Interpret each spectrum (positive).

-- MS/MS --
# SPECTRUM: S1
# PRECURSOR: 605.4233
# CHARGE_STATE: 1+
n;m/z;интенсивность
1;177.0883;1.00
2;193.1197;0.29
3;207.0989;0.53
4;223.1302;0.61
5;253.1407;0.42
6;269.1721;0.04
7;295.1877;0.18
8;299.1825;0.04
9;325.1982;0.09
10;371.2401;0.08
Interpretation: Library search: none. No confident formula. tR 7.8 min.

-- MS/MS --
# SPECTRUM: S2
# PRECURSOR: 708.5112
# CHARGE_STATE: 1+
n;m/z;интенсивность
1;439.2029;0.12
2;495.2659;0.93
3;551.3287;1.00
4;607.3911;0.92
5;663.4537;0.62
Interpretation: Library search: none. Candidate ion formulas, none certain: C44H71NO4P+ (score 0.09, explains 97%). Precursor loses C2H7N to 663.4537. tR 7.8 min.

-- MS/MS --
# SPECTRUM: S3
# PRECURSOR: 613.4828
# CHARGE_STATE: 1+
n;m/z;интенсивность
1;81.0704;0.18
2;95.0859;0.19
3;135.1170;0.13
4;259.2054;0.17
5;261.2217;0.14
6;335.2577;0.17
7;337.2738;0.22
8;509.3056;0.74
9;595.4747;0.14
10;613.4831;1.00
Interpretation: Ion formula C39H65O5+; adduct and structure open. Likely class: Glycerolipids. tR 7.8 min.
Annotated peaks: 81.0704 C6H9+; 95.0859 C7H11+; 135.1170 C10H15+; 259.2054 C18H27O+; 261.2217 C18H29O+; 335.2577 C21H35O3+; 337.2738 C21H37O3+; 595.4747 C39H63O4+ (loss of H2O); 613.4831 C39H65O5+ precursor

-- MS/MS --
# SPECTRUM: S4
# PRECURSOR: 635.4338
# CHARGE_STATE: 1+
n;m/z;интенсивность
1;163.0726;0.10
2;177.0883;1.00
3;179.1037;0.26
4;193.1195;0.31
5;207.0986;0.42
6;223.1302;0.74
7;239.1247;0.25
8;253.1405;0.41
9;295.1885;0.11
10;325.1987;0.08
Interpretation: Ion formula probably C40H59O6+. This scan alone may not settle the call. Much of the strong signal is not assigned to this ion. tR 7.8 min.

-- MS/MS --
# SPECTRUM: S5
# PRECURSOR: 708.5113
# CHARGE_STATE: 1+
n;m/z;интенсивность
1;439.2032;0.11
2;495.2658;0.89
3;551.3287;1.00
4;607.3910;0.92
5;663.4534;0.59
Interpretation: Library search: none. Candidate ion formulas, none certain: C44H71NO4P+ (score 0.11, explains 100%). Precursor loses C2H7N to 663.4534. tR 7.9 min.

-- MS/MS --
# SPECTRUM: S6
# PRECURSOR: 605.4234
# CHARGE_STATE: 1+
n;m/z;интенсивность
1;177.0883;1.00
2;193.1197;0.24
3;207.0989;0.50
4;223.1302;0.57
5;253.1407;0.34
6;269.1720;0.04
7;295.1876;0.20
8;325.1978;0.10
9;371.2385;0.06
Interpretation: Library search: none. No confident formula. tR 7.9 min.

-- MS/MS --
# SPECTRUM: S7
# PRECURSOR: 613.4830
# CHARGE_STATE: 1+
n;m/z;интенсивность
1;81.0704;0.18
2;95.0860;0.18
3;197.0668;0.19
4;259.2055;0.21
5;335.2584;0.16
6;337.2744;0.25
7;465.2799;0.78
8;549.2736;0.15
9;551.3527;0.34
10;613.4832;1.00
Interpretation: Ion formula probably C39H65O5+. tR 7.9 min.
Annotated peaks: 81.0704 C6H9+; 95.0860 C7H11+; 259.2055 C18H27O+; 335.2584 C21H35O3+; 337.2744 C21H37O3+; 613.4832 C39H65O5+ precursor

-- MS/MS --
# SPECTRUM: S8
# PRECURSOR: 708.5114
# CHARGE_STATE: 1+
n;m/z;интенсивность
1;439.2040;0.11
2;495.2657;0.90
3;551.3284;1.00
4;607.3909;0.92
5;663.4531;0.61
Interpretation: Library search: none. Candidate ion formulas, none certain: C44H71NO4P+ (score 0.10, explains 97%). Precursor loses C2H7N to 663.4531. tR 7.9 min.

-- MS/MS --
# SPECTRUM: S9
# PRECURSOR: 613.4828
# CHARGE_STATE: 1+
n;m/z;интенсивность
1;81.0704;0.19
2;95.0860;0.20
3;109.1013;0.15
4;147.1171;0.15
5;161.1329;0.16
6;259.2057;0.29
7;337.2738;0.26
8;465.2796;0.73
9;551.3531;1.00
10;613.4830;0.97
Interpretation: Ion formula probably C39H65O5+. Likely class: Glycerolipids. tR 7.9 min.
Annotated peaks: 81.0704 C6H9+; 95.0860 C7H11+; 109.1013 C8H13+; 147.1171 C11H15+; 161.1329 C12H17+; 259.2057 C18H27O+; 337.2738 C21H37O3+; 613.4830 C39H65O5+ precursor

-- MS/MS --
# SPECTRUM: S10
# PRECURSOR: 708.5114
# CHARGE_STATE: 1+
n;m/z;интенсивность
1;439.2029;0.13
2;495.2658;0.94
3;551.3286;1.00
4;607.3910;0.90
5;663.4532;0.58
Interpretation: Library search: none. Candidate ion formulas, none certain: C44H71NO4P+ (score 0.12, explains 100%). Precursor loses C2H7N to 663.4532. tR 7.9 min.

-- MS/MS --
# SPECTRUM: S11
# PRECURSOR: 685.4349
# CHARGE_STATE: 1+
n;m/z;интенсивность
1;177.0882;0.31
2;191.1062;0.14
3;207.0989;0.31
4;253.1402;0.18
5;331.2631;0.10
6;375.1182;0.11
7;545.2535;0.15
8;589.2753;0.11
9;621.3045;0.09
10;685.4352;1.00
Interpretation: Ion formula C42H63NaO4P+; adduct and structure open. This ion alone may not settle the call. tR 7.9 min.

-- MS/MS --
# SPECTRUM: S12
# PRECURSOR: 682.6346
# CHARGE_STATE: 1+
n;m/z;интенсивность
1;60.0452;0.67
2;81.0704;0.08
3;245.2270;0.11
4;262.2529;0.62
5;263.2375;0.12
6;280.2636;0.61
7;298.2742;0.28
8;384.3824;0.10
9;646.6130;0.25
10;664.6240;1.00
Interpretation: Likely formula C42H83NO5 ([M+H]+, ion C42H84NO5+). tR 7.9 min.
Annotated peaks: 60.0452 C2H6NO+; 81.0704 C6H9+; 245.2270 C18H29+; 262.2529 C18H32N+; 263.2375 C18H31O+; 280.2636 C18H34NO+; 298.2742 C18H36NO2+; 384.3824 C24H50NO2+; 646.6130 C42H80NO3+ (loss of 2 H2O); 664.6240 C42H82NO4+ (loss of H2O)

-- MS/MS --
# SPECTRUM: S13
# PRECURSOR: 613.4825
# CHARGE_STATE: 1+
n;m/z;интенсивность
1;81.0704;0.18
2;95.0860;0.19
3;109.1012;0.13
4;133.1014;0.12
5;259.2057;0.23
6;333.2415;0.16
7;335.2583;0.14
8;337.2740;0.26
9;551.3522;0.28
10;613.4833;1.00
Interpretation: Ion formula C39H65O5+; adduct and structure open. Likely class: Glycerolipids. tR 7.9 min.
Annotated peaks: 81.0704 C6H9+; 95.0860 C7H11+; 109.1012 C8H13+; 133.1014 C10H13+; 259.2057 C18H27O+; 333.2415 C21H33O3+; 335.2583 C21H35O3+; 337.2740 C21H37O3+; 613.4833 C39H65O5+ precursor

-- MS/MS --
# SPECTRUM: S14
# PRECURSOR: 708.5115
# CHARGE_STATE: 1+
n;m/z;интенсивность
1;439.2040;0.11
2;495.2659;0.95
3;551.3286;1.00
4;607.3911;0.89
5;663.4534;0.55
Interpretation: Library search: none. Candidate ion formulas, none certain: C44H71NO4P+ (score 0.13, explains 100%). Precursor loses C2H7N to 663.4534. tR 7.9 min.

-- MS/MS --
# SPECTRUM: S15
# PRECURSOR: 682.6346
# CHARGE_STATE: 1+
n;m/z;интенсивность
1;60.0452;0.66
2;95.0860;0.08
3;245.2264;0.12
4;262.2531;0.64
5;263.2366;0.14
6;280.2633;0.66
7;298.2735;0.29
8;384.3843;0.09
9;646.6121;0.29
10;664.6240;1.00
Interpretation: Likely formula C42H83NO5 ([M+H]+, ion C42H84NO5+). tR 7.9 min.
Annotated peaks: 60.0452 C2H6NO+; 95.0860 C7H11+; 245.2264 C18H29+; 262.2531 C18H32N+; 263.2366 C18H31O+; 280.2633 C18H34NO+; 298.2735 C18H36NO2+; 384.3843 C24H50NO2+; 646.6121 C42H80NO3+ (loss of 2 H2O); 664.6240 C42H82NO4+ (loss of H2O)

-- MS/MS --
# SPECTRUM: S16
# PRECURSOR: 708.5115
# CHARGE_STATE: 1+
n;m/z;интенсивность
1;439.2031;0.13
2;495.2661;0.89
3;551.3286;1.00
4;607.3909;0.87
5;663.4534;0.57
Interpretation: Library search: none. Candidate ion formulas, none certain: C44H71NO4P+ (score 0.12, explains 97%). Precursor loses C2H7N to 663.4534. tR 7.9 min.

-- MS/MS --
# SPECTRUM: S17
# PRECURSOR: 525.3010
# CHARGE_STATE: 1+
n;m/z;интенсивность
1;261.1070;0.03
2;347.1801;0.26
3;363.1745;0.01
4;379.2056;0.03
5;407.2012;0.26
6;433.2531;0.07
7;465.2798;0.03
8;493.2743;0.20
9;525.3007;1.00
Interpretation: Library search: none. Candidate ion formulas, none certain: C35H41O4+ (score 0.57, explains 93%); C27H45N2O6S+ (score 0.09, explains 100%). If C35H41O4+: main product ions: 493.2743 C34H37O3+, 465.2798 C33H37O2+, 433.2531 C32H33O+, 407.2012 C29H27O2+, 379.2056 C28H27O+, 347.1801 C27H23+. Precursor loses CH4O to 493.2743, C2H4O2 to 465.2798. tR 8.0 min.

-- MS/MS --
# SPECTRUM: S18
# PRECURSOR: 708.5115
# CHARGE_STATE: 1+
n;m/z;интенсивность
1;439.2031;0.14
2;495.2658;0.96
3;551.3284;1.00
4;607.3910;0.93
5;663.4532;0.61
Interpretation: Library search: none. Candidate ion formulas, none certain: C44H71NO4P+ (score 0.12, explains 100%). Precursor loses C2H7N to 663.4532. tR 8.0 min.

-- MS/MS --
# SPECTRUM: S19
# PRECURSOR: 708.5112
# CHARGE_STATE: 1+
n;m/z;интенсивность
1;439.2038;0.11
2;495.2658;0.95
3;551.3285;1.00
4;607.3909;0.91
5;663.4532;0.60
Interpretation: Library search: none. Candidate ion formulas, none certain: C44H71NO4P+ (score 0.12, explains 100%). Precursor loses C2H7N to 663.4532. tR 8.0 min.

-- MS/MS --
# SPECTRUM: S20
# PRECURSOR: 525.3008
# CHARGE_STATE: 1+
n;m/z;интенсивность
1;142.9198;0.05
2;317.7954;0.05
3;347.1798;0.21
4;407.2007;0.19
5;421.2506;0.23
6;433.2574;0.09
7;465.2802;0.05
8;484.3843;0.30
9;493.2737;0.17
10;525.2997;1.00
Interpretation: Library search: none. No confident formula. Precursor loses CH4O to 493.2737, C2H4O2 to 465.2802. tR 8.0 min.

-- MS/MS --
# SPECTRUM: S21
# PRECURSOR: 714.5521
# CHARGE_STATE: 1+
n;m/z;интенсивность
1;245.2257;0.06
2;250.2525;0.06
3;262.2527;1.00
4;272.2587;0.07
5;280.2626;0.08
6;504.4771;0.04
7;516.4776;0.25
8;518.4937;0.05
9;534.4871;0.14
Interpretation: Tentatively the lipid HexCer 34:2;O3 (C40H75NO9, [M+H]+). tR 8.0 min.
Annotated peaks: 245.2257 C18H29+; 250.2525 C17H32N+; 262.2527 C18H32N+; 272.2587 C16H34NO2+; 280.2626 C18H34NO+; 504.4771 C33H62NO2+; 516.4776 C34H62NO2+; 518.4937 C34H64NO2+; 534.4871 C34H64NO3+

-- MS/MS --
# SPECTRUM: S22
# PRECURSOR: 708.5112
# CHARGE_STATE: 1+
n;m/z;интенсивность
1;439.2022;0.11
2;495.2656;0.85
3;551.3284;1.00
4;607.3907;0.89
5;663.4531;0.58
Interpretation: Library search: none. Candidate ion formulas, none certain: C44H71NO4P+ (score 0.10, explains 100%). Precursor loses C2H7N to 663.4531. tR 8.0 min.

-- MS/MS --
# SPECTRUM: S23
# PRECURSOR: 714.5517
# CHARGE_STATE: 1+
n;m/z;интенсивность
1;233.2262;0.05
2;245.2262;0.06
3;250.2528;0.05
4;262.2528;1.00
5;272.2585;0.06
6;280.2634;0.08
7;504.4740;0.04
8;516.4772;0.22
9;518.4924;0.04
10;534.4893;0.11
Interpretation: Tentatively the lipid HexCer 34:2;O3 (C40H75NO9, [M+H]+). tR 8.0 min.
Annotated peaks: 233.2262 C17H29+; 245.2262 C18H29+; 250.2528 C17H32N+; 262.2528 C18H32N+; 272.2585 C16H34NO2+; 280.2634 C18H34NO+; 516.4772 C34H62NO2+; 518.4924 C34H64NO2+; 534.4893 C34H64NO3+

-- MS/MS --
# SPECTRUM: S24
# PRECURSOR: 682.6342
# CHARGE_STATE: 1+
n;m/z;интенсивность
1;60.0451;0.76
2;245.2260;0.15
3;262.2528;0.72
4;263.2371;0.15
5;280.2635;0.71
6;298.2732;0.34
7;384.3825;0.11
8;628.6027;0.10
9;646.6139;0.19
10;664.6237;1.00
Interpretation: Likely formula C42H83NO5 ([M+H]+, ion C42H84NO5+). tR 8.0 min.
Annotated peaks: 60.0451 C2H6NO+; 245.2260 C18H29+; 262.2528 C18H32N+; 263.2371 C18H31O+; 280.2635 C18H34NO+; 298.2732 C18H36NO2+; 384.3825 C24H50NO2+; 628.6027 C42H78NO2+ (loss of 3 H2O); 646.6139 C42H80NO3+ (loss of 2 H2O); 664.6237 C42H82NO4+ (loss of H2O)

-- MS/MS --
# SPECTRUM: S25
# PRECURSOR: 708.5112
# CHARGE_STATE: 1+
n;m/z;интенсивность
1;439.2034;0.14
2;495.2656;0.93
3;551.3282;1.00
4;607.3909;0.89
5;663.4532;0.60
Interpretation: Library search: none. Candidate ion formulas, none certain: C44H71NO4P+ (score 0.11, explains 100%). Precursor loses C2H7N to 663.4532. tR 8.0 min.

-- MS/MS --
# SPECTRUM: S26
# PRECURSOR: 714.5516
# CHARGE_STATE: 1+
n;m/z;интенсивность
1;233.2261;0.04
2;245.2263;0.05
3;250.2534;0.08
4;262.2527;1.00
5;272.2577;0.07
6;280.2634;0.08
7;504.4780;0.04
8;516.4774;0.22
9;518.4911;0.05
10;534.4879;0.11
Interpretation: Tentatively the lipid HexCer 34:2;O3 (C40H75NO9, [M+H]+). tR 8.0 min.
Annotated peaks: 233.2261 C17H29+; 245.2263 C18H29+; 250.2534 C17H32N+; 262.2527 C18H32N+; 272.2577 C16H34NO2+; 280.2634 C18H34NO+; 516.4774 C34H62NO2+; 518.4911 C34H64NO2+; 534.4879 C34H64NO3+

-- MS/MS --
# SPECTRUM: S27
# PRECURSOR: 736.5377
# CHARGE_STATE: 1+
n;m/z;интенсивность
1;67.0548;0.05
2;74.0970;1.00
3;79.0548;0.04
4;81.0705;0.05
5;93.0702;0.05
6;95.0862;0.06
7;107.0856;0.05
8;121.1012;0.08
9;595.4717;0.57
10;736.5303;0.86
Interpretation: Tentatively the lipid HexCer 34:2;O3 (C40H75NO9, [M+Na]+). This ion alone may not settle the call. tR 8.0 min.
Annotated peaks: 67.0548 C5H7+; 74.0970 C4H12N+; 79.0548 C6H7+; 81.0705 C6H9+; 93.0702 C7H9+; 95.0862 C7H11+; 107.0856 C8H11+; 121.1012 C9H13+; 736.5303 C40H75NNaO9+ precursor

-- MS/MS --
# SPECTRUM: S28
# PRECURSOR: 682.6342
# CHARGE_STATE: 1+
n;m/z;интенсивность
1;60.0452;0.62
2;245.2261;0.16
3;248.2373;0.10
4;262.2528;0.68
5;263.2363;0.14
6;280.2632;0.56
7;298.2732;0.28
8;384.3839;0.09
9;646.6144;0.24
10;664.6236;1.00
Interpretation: Likely formula C42H83NO5 ([M+H]+, ion C42H84NO5+). tR 8.0 min.
Annotated peaks: 60.0452 C2H6NO+; 245.2261 C18H29+; 248.2373 C17H30N+; 262.2528 C18H32N+; 263.2363 C18H31O+; 280.2632 C18H34NO+; 298.2732 C18H36NO2+; 384.3839 C24H50NO2+; 646.6144 C42H80NO3+ (loss of 2 H2O); 664.6236 C42H82NO4+ (loss of H2O)

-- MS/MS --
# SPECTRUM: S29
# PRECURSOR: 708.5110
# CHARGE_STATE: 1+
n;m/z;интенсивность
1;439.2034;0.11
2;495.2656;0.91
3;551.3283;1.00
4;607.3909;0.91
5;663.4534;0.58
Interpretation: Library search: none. Candidate ion formulas, none certain: C44H71NO4P+ (score 0.11, explains 100%). Precursor loses C2H7N to 663.4534. tR 8.0 min.

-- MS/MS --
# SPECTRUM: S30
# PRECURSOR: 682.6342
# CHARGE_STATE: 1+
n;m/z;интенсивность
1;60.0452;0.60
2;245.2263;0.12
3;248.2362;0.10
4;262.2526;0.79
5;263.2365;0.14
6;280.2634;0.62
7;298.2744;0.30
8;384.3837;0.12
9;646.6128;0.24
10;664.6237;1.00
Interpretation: Likely formula C42H83NO5 ([M+H]+, ion C42H84NO5+). tR 8.1 min.
Annotated peaks: 60.0452 C2H6NO+; 245.2263 C18H29+; 262.2526 C18H32N+; 263.2365 C18H31O+; 280.2634 C18H34NO+; 298.2744 C18H36NO2+; 384.3837 C24H50NO2+; 646.6128 C42H80NO3+ (loss of 2 H2O); 664.6237 C42H82NO4+ (loss of H2O)

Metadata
Source: Silybum marianum
MS platform: Orbitrap Fusion
Study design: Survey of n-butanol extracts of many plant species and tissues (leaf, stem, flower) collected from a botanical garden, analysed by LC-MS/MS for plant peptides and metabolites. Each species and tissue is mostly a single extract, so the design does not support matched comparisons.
Material: flower
Setting: botanical garden, adult live plants
Data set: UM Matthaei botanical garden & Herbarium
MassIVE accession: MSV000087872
